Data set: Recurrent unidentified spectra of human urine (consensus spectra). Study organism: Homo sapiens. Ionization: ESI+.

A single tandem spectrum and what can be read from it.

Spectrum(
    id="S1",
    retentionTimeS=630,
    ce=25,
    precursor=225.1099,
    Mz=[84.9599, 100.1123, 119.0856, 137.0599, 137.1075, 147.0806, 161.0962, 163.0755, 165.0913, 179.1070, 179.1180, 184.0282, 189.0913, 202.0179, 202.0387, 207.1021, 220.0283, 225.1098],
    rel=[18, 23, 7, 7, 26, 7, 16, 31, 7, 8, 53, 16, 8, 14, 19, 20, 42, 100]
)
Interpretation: Tentative composition C10H18NaO4+. This spectrum alone may not be enough to confirm it.
